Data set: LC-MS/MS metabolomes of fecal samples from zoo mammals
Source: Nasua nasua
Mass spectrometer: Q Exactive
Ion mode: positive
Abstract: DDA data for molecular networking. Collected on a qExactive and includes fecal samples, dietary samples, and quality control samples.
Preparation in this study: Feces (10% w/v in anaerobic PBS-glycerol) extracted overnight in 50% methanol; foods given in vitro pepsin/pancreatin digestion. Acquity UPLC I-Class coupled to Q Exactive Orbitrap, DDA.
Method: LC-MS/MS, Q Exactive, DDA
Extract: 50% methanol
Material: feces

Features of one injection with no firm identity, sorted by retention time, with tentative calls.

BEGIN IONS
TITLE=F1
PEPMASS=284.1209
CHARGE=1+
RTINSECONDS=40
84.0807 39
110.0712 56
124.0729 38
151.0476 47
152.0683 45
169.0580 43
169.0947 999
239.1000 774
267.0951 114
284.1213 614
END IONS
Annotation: [M+Na]+ of C10H19N3O5; a weak lead is NC(CCCCNC(=O)C(N)CC(=O)O)C(=O)O or something close to it. Class: Carboxylic acids and derivatives. (p = 0.50).
Peak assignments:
  110.0712 C5H8N3+ (loss of C5H11NaO5)
  151.0476 C5H8N2NaO2+ (loss of C5H11NO3)
  152.0683 C6H11NNaO2+ (loss of C4H8N2O3)
  169.0580 C5H10N2NaO3+ (loss of C5H9NO2)
  169.0947 C6H14N2NaO2+ (loss of C4H5NO3)
  239.1000 C9H16N2NaO4+ (loss of CH3NO)
  267.0951 C10H16N2NaO5+ (loss of NH3)
  284.1213 C10H19N3NaO5+ precursor
Structure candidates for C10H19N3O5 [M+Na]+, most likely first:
  NC(CCCCNC(=O)C(N)CC(=O)O)C(=O)O, p=0.31
  N6-beta-Aspartyllysine, NC(CCCCNC(=O)CC(N)C(=O)O)C(=O)O, p=0.13
  something else, p=0.56

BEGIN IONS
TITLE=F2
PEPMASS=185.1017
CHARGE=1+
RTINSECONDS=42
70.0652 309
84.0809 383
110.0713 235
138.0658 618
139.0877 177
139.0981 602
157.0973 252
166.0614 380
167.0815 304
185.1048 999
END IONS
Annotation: Neutral losses: CH2O2 to 139.0981, C2H5NO2 to 110.0713. Tentative formulas, best first: C7H13N4O2+ (score 0.84, explains 82%). Top candidate: [M+H]+ of C7H12N4O2. Under C7H13N4O2+: main product ions: 139.0981 C6H11N4+, 138.0658 C6H8N3O+, 110.0713 C5H8N3+, 84.0809 C5H10N+, 70.0652 C4H8N+. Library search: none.

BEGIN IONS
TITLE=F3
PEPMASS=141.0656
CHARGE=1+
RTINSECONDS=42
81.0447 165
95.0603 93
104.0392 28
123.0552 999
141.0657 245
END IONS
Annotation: Tentatively imidazole propionate, O=C(O)CCc1c[nH]cn1 (C6H8N2O2, [M+H]+). Class: Azoles. (p = 0.53).
Peak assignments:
  81.0447 C4H5N2+ (loss of C2H4O2)
  95.0603 C5H7N2+ (loss of CH2O2)
  123.0552 C6H7N2O+ (loss of H2O)
  141.0657 C6H9N2O2+ precursor
Structure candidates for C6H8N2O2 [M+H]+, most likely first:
  imidazole propionate, O=C(O)CCc1c[nH]cn1, p=0.53
  2-(1,2-dihydropyrazin-2-yl)acetic acid, O=C(O)CC1C=NC=CN1, p=0.05
  something else, p=0.42
